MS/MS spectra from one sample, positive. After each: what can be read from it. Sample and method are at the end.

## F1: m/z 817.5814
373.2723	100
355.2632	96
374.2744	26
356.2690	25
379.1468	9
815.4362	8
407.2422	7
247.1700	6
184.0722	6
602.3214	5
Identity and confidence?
Ion formula C48H81O10+; adduct and structure open. tR 347 s.

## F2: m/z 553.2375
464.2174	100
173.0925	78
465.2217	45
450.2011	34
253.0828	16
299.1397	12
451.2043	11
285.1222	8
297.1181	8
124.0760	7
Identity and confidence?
Low-mass fragments fit 173.0925 C7H13N2O3+, 124.0760 C7H10NO+. No formula scored well. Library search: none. tR 267 s.

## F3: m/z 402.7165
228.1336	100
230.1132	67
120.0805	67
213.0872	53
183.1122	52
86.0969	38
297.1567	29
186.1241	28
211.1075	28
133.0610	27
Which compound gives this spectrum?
Low-mass fragments fit 120.0805 C8H10N+, 86.0969 C5H12N+. Possible markers: 120.0805 (phenylalanine immonium), 86.0969 (leucine or isoleucine immonium). No formula scored well. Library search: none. tR 242 s.

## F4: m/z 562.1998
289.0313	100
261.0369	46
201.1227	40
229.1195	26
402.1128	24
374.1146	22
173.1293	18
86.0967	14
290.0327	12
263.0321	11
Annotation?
Low-mass fragments fit 86.0967 C5H12N+. No formula scored well. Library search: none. tR 236 s.

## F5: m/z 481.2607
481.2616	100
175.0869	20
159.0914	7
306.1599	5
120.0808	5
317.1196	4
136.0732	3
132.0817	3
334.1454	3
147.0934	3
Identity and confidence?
Low-mass fragments fit 159.0914 C10H11N2+, 120.0808 C8H10N+. Possible markers: 159.0914 (tryptophan immonium), 120.0808 (phenylalanine immonium). No formula scored well. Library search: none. tR 234 s.

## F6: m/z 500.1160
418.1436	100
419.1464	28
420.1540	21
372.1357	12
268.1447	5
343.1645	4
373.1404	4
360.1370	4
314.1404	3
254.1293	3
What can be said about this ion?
Ranked ion formulas (unconfirmed): C20H26N3O8S2+ (score 0.09, explains 87%). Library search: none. tR 265 s.

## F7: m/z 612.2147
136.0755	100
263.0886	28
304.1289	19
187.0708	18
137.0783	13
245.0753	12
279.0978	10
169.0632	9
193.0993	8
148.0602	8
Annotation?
Low-mass fragments fit 148.0602 C5H10NO4+, 136.0755 C8H10NO+. Possible markers: 136.0755 (tyrosine immonium). No formula scored well. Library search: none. tR 173 s.

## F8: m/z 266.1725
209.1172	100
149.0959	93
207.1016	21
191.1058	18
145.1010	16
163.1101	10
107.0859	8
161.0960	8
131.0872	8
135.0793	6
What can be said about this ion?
No formula scored well. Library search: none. tR 316 s.

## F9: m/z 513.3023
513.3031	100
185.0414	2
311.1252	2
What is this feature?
Ion formula probably C23H47NO9P+. What was isolated is the M+1 isotope of that ion. tR 411 s.

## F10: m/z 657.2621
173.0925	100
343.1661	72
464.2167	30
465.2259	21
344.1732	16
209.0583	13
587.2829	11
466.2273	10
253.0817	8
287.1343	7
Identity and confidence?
Low-mass fragments fit 173.0925 C7H13N2O3+. No formula scored well. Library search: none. tR 248 s.

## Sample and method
Organism: Kyphosus hawaiiensis
Mass spectrometer: maXis
Study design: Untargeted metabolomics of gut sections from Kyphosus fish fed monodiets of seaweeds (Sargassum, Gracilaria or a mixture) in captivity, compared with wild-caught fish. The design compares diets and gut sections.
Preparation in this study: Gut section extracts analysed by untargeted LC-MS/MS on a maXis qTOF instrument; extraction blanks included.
Run details: setting: farmed; material: gut (foregut or midgut); treatment: Gracilaria diet
Dataset: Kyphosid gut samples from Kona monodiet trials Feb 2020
Keywords: fish, seaweed, digestion, metabolomics
